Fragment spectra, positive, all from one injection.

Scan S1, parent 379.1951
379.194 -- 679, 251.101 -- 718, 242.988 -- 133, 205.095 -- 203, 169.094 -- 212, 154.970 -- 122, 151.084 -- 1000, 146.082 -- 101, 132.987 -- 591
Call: Ion formula probably C16H28N4NaO5+. Estimated probability 0.54. RT 513 s. Energy setting: 50.
Possible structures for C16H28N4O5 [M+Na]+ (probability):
PyroGlu-Val-Lys, CC(C)C(NC(=O)C1CCC(=O)N1)C(=O)NC(CCCCN)C(=O)O: 0.21
other: 0.79
Assigned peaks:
151.084 C6H12N2NaO+
154.970 C2N2NaO5+
169.094 C6H14N2NaO2+
205.095 C9H14N2NaO2+
251.101 C10H16N2NaO4+
379.194 precursor

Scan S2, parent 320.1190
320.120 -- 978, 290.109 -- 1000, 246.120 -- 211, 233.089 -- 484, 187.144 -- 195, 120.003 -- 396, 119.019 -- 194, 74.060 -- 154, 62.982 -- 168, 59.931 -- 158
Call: Precursor loses CH2O to 290.109, C2H2O3 to 246.120. By mass alone: 74.060 C3H8NO+. No confident formula. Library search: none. RT 513 s. Energy setting: 50.

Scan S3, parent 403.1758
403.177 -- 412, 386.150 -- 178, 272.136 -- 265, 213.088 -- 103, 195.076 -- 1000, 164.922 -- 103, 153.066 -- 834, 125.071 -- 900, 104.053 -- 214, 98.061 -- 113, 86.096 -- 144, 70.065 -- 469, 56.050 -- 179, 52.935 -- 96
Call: Precursor loses NH3 to 386.150. Candidate ion formulas, none certain: C23H23N4O3+, score 0.61; C15H27N6O5S+, score 0.39. If right, neutral C23H22N4O3, [M+H]+. If C23H23N4O3+: main product ions: 386.150 C23H20N3O3+, 195.076 C9H11N2O3+, 153.066 C7H9N2O2+, 125.071 C6H9N2O+, 98.061 C5H8NO+, 86.096 C5H12N+, 70.065 C4H8N+, 56.050 C3H6N+. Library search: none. RT 513 s. Energy setting: 50.

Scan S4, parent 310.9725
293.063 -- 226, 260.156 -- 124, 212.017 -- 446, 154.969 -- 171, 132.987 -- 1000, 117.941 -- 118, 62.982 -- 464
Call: Likely inorganic or metal-containing ion. Estimated probability 0.80. RT 513 s. Energy setting: 50.

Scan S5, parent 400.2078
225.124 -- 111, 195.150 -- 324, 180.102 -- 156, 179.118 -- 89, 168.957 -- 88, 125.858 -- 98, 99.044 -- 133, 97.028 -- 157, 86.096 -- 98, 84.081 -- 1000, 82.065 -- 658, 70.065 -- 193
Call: By mass alone: 99.044 C5H7O2+, 97.028 C5H5O2+, 86.096 C5H12N+, 84.081 C5H10N+, 82.065 C5H8N+, 70.065 C4H8N+. No confident formula. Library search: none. RT 514 s. Energy setting: 50.

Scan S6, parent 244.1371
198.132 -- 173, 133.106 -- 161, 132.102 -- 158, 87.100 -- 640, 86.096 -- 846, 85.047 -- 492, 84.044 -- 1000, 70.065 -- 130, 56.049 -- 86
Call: Likely formula C11H18N2O4 ([M+H]+, ion C11H19N2O4+). What was isolated is the M+1 isotope of that ion. Estimated probability 0.74. RT 514 s. Energy setting: 50.

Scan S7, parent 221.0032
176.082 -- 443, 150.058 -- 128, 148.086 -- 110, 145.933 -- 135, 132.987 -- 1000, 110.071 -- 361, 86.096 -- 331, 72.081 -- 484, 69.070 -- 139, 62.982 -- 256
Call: No confident formula. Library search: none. RT 515 s. Energy setting: 50.

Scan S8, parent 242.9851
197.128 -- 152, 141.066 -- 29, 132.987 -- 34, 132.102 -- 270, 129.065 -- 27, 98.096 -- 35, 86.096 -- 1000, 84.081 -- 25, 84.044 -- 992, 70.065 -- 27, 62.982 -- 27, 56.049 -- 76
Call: No confident formula. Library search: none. The spectrum may be mixed. RT 515 s. Energy setting: 50.

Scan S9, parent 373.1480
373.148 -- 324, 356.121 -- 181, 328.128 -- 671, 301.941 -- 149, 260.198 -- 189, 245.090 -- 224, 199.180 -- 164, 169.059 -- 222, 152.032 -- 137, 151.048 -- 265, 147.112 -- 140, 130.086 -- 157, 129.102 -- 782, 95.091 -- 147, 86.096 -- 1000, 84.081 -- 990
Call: Ion formula probably C16H22N4NaO5+. Estimated probability 0.51. RT 515 s. Energy setting: 50.
Assigned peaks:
84.081 C5H10N+
86.096 C5H12N+
129.102 C6H13N2O+
130.086 C6H12NO2+
147.112 C6H15N2O2+
151.048 C5H8N2NaO2+
152.032 C5H7NNaO3+
169.059 C5H10N2NaO3+
245.090 C11H14N2NaO3+
356.121 C16H19N3NaO5+
373.148 precursor

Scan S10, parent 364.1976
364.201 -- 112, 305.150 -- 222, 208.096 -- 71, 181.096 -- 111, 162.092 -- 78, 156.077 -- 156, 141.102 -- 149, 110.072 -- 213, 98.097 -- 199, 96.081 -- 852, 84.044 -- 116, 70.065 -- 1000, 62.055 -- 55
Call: Likely formula C17H25N5O4 ([M+H]+, ion C17H26N5O4+). Estimated probability 0.83. RT 515 s. Energy setting: 50.
Assigned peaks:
70.065 C4H8N+
84.044 C4H6NO+
96.081 C6H10N+
98.097 C6H12N+
110.072 C5H8N3+
141.102 C7H13N2O+
156.077 C6H10N3O2+
162.092 C10H12NO+
181.096 C7H11N5O+•
208.096 C11H14NO3+
305.150 C16H21N2O4+
364.201 precursor

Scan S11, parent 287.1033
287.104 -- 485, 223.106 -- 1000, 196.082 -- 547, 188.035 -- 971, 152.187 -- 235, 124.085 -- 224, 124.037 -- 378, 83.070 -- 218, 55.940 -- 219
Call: Likely formula C10H20N2O4S ([M+Na]+, ion C10H20N2NaO4S+). Class: Carboxylic acids and derivatives. Estimated probability 0.83. RT 516 s. Energy setting: 50.
Possible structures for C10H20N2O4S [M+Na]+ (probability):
CC(C)C(N)C(=O)NC(CC[S+](C)[O-])C(=O)O: 0.28
CC(C)C(NC(=O)C(N)CCS(C)=O)C(=O)O (in silico): 0.07
other: 0.65
Assigned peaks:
124.037 C4H7NNaO2+
188.035 C5H11NNaO3S+
223.106 C9H16N2NaO3+
287.104 precursor

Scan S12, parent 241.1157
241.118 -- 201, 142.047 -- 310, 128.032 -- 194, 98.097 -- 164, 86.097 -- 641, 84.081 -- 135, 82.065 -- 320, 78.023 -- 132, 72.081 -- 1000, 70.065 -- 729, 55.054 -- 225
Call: Likely formula C9H18N2O4 ([M+Na]+, ion C9H18N2NaO4+). Estimated probability 0.83. RT 516 s. Energy setting: 50.
Assigned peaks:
55.054 C4H7+
70.065 C4H8N+
72.081 C4H10N+
82.065 C5H8N+
84.081 C5H10N+
86.097 C5H12N+
98.097 C6H12N+
128.032 C3H7NNaO3+
142.047 C4H9NNaO3+
241.118 precursor

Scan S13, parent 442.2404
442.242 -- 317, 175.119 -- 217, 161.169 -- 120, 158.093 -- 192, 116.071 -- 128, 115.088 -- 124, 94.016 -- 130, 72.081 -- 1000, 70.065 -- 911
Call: By mass alone: 158.093 C6H12N3O2+, 116.071 C5H10NO2+, 72.081 C4H10N+, 70.065 C4H8N+. No confident formula. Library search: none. RT 517 s. Energy setting: 50.

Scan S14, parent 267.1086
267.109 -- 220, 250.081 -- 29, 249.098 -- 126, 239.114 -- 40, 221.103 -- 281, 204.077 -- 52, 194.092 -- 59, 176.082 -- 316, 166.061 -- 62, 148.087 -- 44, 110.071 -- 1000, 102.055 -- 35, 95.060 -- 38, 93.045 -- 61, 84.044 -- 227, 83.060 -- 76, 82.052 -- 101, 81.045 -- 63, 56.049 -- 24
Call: Tentatively O=C1CCC(C(=O)NC(Cc2cnc[nH]2)C(=O)O)N1 or a related isomer (C11H14N4O4, [M+H]+). Class: Carboxylic acids and derivatives. Estimated probability 0.52. RT 517 s. Energy setting: 50.
Possible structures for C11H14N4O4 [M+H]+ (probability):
O=C1CCC(C(=O)NC(Cc2cnc[nH]2)C(=O)O)N1: 0.36
other: 0.64
Assigned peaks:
81.045 C4H5N2+
83.060 C4H7N2+
84.044 C4H6NO+
93.045 C5H5N2+
110.071 C5H8N3+
148.087 C8H10N3+
166.061 C7H8N3O2+
176.082 C9H10N3O+
194.092 C9H12N3O2+
204.077 C10H10N3O2+
221.103 C10H13N4O2+
239.114 C10H15N4O3+
249.098 C11H13N4O3+
267.109 precursor

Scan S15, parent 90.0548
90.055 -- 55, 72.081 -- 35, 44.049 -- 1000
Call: [M+H]+ of C3H7NO2; best candidate, uncertain: Alanine, CC(N)C(=O)O. Class: Carboxylic acids and derivatives. Estimated probability 0.51. RT 517 s. Energy setting: 50.
Possible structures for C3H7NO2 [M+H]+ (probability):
Alanine, CC(N)C(=O)O: 0.51
Sarcosine, CNCC(=O)O: 0.13
other: 0.36
Assigned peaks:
44.049 C2H6N+
90.055 precursor

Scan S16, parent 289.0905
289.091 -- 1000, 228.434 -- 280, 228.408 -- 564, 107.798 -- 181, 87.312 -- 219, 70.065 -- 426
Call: Composition C11H14N4NaO4+; not identified further. Another ion of the same compound would help confirm this. RT 517 s. Energy setting: 50.

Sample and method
Organism: Escherichia coli
Instrument: Thermo Orbitrap Exploris 240
Run details: material: culture supernatant; time: 0 h; treatment: untreated growth control; strain: clinical isolate
Title: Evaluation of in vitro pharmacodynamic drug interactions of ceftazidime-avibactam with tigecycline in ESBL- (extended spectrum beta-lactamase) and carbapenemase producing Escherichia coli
